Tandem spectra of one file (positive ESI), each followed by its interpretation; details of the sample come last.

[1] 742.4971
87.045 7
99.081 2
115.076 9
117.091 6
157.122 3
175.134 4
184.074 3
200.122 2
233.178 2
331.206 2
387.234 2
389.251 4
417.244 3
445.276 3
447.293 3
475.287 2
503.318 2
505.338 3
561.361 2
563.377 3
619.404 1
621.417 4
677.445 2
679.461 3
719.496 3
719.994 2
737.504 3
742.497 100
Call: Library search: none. Ranked ion formulas (unconfirmed): C40H73NO9P+, score 0.11. Small ions: 87.045 C4H7O2+. Eluted at 573 s.

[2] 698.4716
97.065 1 C6H9O+
115.076 6 C6H11O2+
116.078 1
117.091 2 C6H13O2+
133.087 2
144.079 2
156.096 2
157.104 1
157.122 1 C9H17O2+
173.117 2 C9H17O3+
184.073 4 C5H15NO4P+
185.117 2 C10H17O3+
214.141 1
311.184 1
331.209 1
337.110 1
387.237 2
389.250 2
445.282 2
447.297 2
503.313 1 C26H48O7P+
505.339 1
561.365 1
563.376 1 C29H56O8P+
621.423 2
677.459 1
679.456 2
698.474 100 C38H69NO8P+ (precursor)
Call: A weak lead: PC 30:4, C38H68NO8P, [M+H]+. This scan alone may not settle the call. Eluted at 549 s.

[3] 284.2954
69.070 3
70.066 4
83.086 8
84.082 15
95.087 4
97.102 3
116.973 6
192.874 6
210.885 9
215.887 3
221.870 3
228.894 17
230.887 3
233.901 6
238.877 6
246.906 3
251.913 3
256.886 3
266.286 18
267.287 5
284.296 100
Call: Ion C18H38NO+, likely [M+H]+ of C18H37NO; structure open. Eluted at 562 s.

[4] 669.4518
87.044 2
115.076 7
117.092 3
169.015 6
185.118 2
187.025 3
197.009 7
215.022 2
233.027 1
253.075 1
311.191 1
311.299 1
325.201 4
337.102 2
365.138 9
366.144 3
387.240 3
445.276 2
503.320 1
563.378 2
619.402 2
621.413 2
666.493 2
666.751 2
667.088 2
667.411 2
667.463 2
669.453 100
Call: Tentative composition C35H67NaO8P+. Another ion of the same compound would help confirm this. Eluted at 538 s.

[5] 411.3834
81.072 5
95.087 5 C7H11+
107.084 4
109.102 100 C8H13+
110.106 11
145.099 5
159.118 9 C12H15+
161.135 6
173.125 4
199.149 5
395.371 12
Call: Ion C26H51O3+, likely [M+H]+ of C26H50O3; structure open. This scan alone may not settle the call. Eluted at 558 s.

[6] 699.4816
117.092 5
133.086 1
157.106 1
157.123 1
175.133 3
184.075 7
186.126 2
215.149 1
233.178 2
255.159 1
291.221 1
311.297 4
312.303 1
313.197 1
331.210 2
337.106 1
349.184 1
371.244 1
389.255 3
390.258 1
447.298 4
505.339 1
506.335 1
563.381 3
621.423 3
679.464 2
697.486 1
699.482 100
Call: Tentative composition C38H69NO8P+. What was isolated is the M+1 isotope of that ion. Eluted at 539 s.

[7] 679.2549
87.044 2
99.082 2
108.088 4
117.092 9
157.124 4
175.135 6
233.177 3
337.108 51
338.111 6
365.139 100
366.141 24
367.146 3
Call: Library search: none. Ranked ion formulas (unconfirmed): C28H43N2O17+, score 0.08. Eluted at 540 s.

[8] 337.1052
69.071 16 C5H9+
81.070 12 C6H9+
83.086 31 C6H11+
93.070 11 C7H9+
95.086 20 C7H11+
97.065 15 C6H9O+
97.101 36 C7H13+
100.076 24
107.085 20
109.102 15 C8H13+
111.081 20 C7H11O+
111.118 10
114.092 18
121.101 23 C9H13+
123.116 8
125.096 16 C8H13O+
128.108 14
135.117 27 C10H15+
139.112 9
142.123 11
149.134 22
153.127 7
156.140 7
163.148 12
191.183 6
303.305 15
321.318 16
337.104 100 C18H18NaO5+ (precursor)
Call: Tentative composition C18H18NaO5+. This scan alone may not settle the call. Eluted at 553 s.

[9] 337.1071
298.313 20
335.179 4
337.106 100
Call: Tentative composition C18H18NaO5+. This scan alone may not settle the call. Eluted at 545 s.

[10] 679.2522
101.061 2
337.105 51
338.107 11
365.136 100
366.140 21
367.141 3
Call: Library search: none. Ranked ion formulas (unconfirmed): C40H39O10+, score 0.15. Eluted at 561 s.

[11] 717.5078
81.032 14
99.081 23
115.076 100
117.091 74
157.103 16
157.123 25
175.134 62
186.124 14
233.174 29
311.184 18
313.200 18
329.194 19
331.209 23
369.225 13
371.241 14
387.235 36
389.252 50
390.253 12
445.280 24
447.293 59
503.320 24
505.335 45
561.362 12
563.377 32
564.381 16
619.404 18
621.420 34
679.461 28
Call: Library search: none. Ranked ion formulas (unconfirmed): C39H74O9P+, score 0.31. Eluted at 558 s.

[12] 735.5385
59.052 5
79.067 10
87.045 42 C4H7O2+
97.065 6 C6H9O+
99.081 28 C6H11O+
101.061 6 C5H9O2+
101.097 10 C6H13O+
108.086 71
115.075 49 C6H11O2+
117.091 100 C6H13O2+
137.107 33 C8H13N2+
157.122 41 C9H17O2+
159.137 5 C9H19O2+
166.129 14
173.118 5 C9H17O3+
175.134 79
176.137 9
184.074 15
195.149 7 C11H19N2O+
233.175 38
234.180 6
291.218 11
309.227 12
337.106 5
349.260 5
367.267 13 C25H35O2+
425.312 8
731.967 5
Call: Tentative composition C42H76N2O6P+. This scan alone may not settle the call. Eluted at 567 s.

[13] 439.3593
95.086 10 C7H11+
119.083 9
121.101 9 C9H13+
123.116 9 C9H15+
137.097 6 C9H13O+
147.119 7 C11H15+
149.097 12 C10H13O+
149.134 10 C11H17+
159.121 6
163.114 8
163.149 7 C12H19+
177.129 10 C12H17O+
177.166 6 C13H21+
189.168 8
191.181 7 C14H23+
199.149 6 C15H19+
215.181 7 C16H23+
231.177 8 C16H23O+
233.190 7 C16H25O+
287.239 11 C20H31O+
301.219 10 C20H29O2+
439.360 100 C30H47O2+ (precursor)
Call: Tentative composition C30H47O2+. Eluted at 549 s.

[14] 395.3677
81.070 16 C6H9+
91.055 13 C7H7+
95.086 36 C7H11+
105.070 30 C8H9+
107.087 17 C8H11+
109.102 34 C8H13+
117.071 12 C9H9+
119.086 20 C9H11+
121.102 12 C9H13+
123.116 14 C9H15+
131.085 35 C10H11+
133.102 44 C10H13+
135.118 13 C10H15+
143.086 15 C11H11+
145.101 100 C11H13+
146.104 18
147.117 67 C11H15+
157.102 30 C12H13+
159.117 89 C12H15+
161.133 24 C12H17+
171.117 11 C13H15+
173.133 23 C13H17+
185.134 20 C14H17+
199.148 23 C15H19+
201.164 11 C15H21+
213.164 19 C16H21+
255.213 11 C19H27+
395.368 61 C29H47+ (precursor)
Call: Ion C29H47+, likely [M+H-2H2O]+ of C29H50O2; structure open. Class: Steroids and steroid derivatives. Eluted at 557 s.

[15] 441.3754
95.085 3 C7H11+
107.087 2 C8H11+
109.101 3 C8H13+
119.086 2 C9H11+
121.102 4 C9H13+
123.117 2 C9H15+
135.081 2 C9H11O+
135.119 5 C10H15+
137.134 2 C10H17+
147.118 2 C11H15+
149.098 6 C10H13O+
149.134 3 C11H17+
161.134 2 C12H17+
173.134 2 C13H17+
175.148 2 C13H19+
177.166 3 C13H21+
189.165 5 C14H21+
191.180 3 C14H23+
233.191 3 C16H25O+
235.172 5 C15H23O2+
285.222 2 C20H29O+
287.239 10 C20H31O+
288.244 2
423.363 3 C30H47O+ (loss of H2O)
438.349 3
438.506 9
439.510 5
441.375 100 C30H49O2+ (precursor)
Call: The ion is C30H49O2+. This scan alone may not settle the call. Eluted at 537 s.
Chance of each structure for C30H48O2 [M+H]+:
11-oxo-alpha-amyrin, CC1CCC2(C)CCC3(C)C(=CC(=O)C4C5(C)CCC(O)C(C)(C)C5CCC43C)C2C1C (12%)
not listed (88%)

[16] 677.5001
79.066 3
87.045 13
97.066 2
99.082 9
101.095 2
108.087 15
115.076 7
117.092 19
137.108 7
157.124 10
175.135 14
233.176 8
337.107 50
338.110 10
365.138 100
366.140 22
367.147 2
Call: Tentative composition C37H70N2NaO7+. This scan alone may not settle the call. Eluted at 542 s.

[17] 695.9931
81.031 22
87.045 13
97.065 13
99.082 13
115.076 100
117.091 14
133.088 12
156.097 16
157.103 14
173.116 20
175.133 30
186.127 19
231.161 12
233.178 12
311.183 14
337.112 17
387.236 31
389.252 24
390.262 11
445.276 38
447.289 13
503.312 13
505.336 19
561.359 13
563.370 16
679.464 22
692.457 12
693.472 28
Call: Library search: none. Formula: undetermined. Small ions: 87.045 C4H7O2+. Eluted at 550 s.

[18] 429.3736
95.086 8 C7H11+
109.100 4 C8H13+
121.101 6 C9H13+
123.116 5 C9H15+
135.081 3 C9H11O+
135.117 7 C10H15+
145.102 7 C11H13+
147.119 6
149.132 4 C11H17+
157.102 7 C12H13+
159.118 15 C12H15+
161.097 4 C11H13O+
163.113 5 C11H15O+
173.133 5 C13H17+
175.112 19 C12H15O+
177.129 4 C12H17O+
185.134 7 C14H17+
201.128 3 C14H17O+
211.149 6 C16H19+
213.163 4 C16H21+
229.160 7 C16H21O+
253.193 5
271.206 3 C19H27O+
369.323 3
393.348 9 C29H45+ (loss of 2 H2O)
411.364 22 C29H47O+ (loss of H2O)
412.369 12
429.375 100 C29H49O2+ (precursor)
Call: Tentatively CCC(CCC(C)C1CCC2C3C(=O)C=C4CC(O)CCC4(C)C3CCC12C)C(C)C or a related isomer (C29H48O2, [M+H]+). Class: Steroids and steroid derivatives. Eluted at 567 s.
Chance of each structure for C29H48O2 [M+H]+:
CCC(CCC(C)C1CCC2C3C(=O)C=C4CC(O)CCC4(C)C3CCC12C)C(C)C (24%)
6alpha-hydroxystigmast-4-en-3-one, CCC(CCC(C)C1CCC2C3CC(O)C4=CC(=O)CCC4(C)C3CCC12C)C(C)C (10%)
CCC(CCC(C)C1CCC2C3C(C=O)=C4CC(O)CCC4(C)C3CCC12C)C(C)C (5%)
not listed (61%)

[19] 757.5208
99.080 1 C6H11O+
115.075 1 C6H11O2+
117.091 4 C6H13O2+
157.104 2
157.122 2 C9H17O2+
175.133 3 C9H19O3+
184.073 3
186.124 2 C11H17NNa+
215.145 1 C15H19O+
233.175 1
313.199 1
331.210 1
371.240 1
389.251 4
390.255 1
445.231 1
447.293 5 C20H45N2NaO5P+
448.294 1
505.335 4
506.340 1
563.376 4
564.383 1
621.419 3
622.424 1
679.463 2
680.463 1
737.501 2
757.521 100 C42H75N2NaO6P+ (precursor)
Call: Tentative composition C42H75N2NaO6P+. Another ion of the same compound would help confirm this. Eluted at 565 s.

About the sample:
Source: Homo sapiens
MS platform: maXis
Preparation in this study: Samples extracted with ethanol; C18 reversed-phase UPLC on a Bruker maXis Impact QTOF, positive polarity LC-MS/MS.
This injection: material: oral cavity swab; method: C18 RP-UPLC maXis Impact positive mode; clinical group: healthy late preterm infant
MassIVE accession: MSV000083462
